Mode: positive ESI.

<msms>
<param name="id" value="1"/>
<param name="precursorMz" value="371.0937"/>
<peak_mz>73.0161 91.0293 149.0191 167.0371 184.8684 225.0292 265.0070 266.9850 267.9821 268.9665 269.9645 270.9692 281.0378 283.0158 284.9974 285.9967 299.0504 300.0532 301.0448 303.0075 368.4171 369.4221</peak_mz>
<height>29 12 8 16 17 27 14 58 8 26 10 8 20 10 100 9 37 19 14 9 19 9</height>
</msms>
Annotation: Likely iron adduct ion: FeC14H23N2O6+. This scan alone may not settle the call. RT 8.5 min.

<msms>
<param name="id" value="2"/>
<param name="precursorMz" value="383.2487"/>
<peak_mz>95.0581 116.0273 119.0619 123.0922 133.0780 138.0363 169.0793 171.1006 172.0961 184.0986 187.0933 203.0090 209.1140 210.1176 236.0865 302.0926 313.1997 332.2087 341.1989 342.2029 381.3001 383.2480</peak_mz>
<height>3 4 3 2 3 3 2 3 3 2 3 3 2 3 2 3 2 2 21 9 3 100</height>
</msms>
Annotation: Precursor loses C3H6 to 341.1989. By mass alone: 123.0922 C7H11N2+. RT 6.9 min.

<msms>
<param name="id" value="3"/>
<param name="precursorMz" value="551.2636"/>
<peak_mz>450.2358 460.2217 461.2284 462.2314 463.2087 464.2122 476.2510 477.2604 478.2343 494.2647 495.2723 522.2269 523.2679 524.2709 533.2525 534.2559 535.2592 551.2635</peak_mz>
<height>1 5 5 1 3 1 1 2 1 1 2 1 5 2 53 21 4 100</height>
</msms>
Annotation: Precursor loses H2O to 533.2525, CO to 523.2679. Formula candidates: C27H39N2O10+ 0.41. RT 6.7 min.

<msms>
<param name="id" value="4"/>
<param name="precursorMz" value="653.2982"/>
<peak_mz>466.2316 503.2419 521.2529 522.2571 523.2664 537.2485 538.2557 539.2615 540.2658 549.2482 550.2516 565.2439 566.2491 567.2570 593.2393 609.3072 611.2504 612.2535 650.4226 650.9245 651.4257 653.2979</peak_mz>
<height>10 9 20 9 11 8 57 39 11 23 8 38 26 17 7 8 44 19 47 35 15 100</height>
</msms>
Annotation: Likely formula C37H40N4O7 ([M+H]+, ion C37H41N4O7+). RT 7.1 min.
Peak assignments: 466.2316 C26H32N3O5+; 537.2485 C32H33N4O4+; 539.2615 C32H35N4O4+; 549.2482 C33H33N4O4+; 565.2439 C33H33N4O5+ (loss of C4H8O2); 567.2570 C33H35N4O5+ (loss of C4H6O2); 593.2393 C34H33N4O6+ (loss of C3H8O); 609.3072 C36H41N4O5+ (loss of CO2); 611.2504 C34H35N4O7+ (loss of C3H6); 653.2979 C37H41N4O7+ precursor

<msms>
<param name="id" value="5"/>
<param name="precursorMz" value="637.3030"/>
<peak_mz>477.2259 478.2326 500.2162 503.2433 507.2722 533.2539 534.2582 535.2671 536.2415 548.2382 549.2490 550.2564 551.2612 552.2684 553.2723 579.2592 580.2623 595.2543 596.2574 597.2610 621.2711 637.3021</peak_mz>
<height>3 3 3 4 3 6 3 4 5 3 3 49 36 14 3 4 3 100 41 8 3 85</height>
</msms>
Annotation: Precursor loses C3H6 to 595.2543. Formula candidates: C29H50O13P+ 0.15. RT 7.4 min.

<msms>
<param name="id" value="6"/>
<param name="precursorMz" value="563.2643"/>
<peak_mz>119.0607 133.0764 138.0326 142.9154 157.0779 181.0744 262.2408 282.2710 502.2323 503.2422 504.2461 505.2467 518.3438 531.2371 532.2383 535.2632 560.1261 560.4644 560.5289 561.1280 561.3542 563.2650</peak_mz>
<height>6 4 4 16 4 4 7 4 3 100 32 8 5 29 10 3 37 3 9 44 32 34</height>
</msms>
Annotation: Precursor loses CH4O to 531.2371, C2H4O2 to 503.2422. RT 7.7 min.

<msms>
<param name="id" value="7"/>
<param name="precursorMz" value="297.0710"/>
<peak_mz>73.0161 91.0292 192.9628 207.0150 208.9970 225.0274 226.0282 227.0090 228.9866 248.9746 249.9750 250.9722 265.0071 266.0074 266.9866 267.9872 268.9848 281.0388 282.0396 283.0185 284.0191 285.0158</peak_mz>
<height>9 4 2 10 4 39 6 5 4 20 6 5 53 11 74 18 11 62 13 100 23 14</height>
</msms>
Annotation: Reads as metal adduct ion. RT 6.4 min.

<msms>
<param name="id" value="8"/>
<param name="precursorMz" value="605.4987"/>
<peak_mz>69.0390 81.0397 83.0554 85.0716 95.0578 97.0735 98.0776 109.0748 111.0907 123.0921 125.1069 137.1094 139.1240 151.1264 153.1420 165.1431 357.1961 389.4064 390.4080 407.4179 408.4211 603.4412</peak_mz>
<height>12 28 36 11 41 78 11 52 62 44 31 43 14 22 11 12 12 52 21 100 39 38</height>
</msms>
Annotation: By mass alone: 139.1240 C8H15N2+, 123.0921 C7H11N2+. RT 7.0 min.

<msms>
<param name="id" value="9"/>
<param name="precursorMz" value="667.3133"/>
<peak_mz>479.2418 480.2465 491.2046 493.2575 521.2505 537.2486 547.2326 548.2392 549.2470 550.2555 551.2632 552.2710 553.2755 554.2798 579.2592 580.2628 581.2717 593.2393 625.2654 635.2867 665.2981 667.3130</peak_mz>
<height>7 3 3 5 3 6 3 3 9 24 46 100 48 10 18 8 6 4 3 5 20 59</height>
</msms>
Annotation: Likely formula C38H42N4O7 ([M+H]+, ion C38H43N4O7+). RT 7.4 min.
Peak assignments: 549.2470 C33H33N4O4+; 551.2632 C33H35N4O4+; 579.2592 C34H35N4O5+ (loss of C4H8O2); 581.2717 C34H37N4O5+ (loss of C4H6O2); 635.2867 C37H39N4O6+ (loss of CH4O); 667.3130 C38H43N4O7+ precursor

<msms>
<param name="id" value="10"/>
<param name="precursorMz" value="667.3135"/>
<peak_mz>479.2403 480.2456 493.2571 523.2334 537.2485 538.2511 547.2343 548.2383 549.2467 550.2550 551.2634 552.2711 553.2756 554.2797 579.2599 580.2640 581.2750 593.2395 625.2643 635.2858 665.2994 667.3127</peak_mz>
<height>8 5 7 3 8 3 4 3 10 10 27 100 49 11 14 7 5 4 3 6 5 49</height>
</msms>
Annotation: Likely formula C38H42N4O7 ([M+H]+, ion C38H43N4O7+). RT 7.4 min.
Peak assignments: 480.2456 C27H34N3O5+; 547.2343 C33H31N4O4+; 549.2467 C33H33N4O4+; 551.2634 C33H35N4O4+; 579.2599 C34H35N4O5+ (loss of C4H8O2); 581.2750 C34H37N4O5+ (loss of C4H6O2); 635.2858 C37H39N4O6+ (loss of CH4O); 667.3127 C38H43N4O7+ precursor

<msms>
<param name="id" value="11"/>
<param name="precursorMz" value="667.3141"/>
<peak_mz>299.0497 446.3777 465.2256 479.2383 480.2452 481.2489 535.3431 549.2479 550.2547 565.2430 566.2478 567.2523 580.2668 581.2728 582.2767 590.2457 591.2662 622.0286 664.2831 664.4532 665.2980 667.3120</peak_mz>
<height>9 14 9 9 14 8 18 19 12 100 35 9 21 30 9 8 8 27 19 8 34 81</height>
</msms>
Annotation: Tentative composition C38H43N4O7+. RT 7.6 min.
Peak assignments: 535.3431 C35H43N4O+; 549.2479 C33H33N4O4+; 565.2430 C33H33N4O5+; 580.2668 C36H38NO6+ (loss of C2H5N3O); 581.2728 C34H37N4O5+ (loss of C4H6O2); 591.2662 C35H35N4O5+ (loss of C3H8O2); 667.3120 C38H43N4O7+ precursor

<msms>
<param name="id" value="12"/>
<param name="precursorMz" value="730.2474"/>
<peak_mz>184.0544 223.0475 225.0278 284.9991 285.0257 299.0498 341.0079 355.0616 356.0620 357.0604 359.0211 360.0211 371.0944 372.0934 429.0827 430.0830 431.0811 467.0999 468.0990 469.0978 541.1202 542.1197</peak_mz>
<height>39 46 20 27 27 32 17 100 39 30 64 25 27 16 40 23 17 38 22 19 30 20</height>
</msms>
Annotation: Unassigned. RT 8.4 min.

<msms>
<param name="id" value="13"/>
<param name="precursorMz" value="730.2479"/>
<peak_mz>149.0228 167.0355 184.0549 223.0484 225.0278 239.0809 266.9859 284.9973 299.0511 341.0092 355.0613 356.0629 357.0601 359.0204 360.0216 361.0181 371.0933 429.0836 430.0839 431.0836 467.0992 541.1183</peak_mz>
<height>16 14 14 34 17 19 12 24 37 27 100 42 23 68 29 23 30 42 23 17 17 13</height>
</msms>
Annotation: Unknown. RT 8.4 min.

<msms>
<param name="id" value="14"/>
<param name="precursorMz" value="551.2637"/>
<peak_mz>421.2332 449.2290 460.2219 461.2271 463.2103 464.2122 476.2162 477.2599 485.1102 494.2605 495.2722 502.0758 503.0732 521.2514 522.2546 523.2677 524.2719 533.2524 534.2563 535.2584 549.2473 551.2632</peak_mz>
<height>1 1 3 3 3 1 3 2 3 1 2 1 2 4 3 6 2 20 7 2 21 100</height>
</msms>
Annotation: Precursor loses H2O to 533.2524, CO to 523.2677, CH2O to 521.2514. Formula candidates: C30H40NaO8+ 0.45; C39H35O3+ 0.21; C27H39N2O10+ 0.14. RT 6.4 min.

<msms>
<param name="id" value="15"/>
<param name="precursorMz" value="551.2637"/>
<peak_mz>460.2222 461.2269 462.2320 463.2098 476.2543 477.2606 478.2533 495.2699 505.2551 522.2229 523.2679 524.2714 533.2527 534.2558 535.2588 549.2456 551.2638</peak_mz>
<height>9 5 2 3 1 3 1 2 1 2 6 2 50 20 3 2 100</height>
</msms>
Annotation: Precursor loses H2O to 533.2527, CO to 523.2679. Formula candidates: C27H39N2O10+ 0.38; C39H35O3+ 0.22. RT 6.7 min.

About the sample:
Source: Cyanobacteria
MS platform: maXis
Method: C18 reversed phase, ESI, maXis Q-TOF
Project: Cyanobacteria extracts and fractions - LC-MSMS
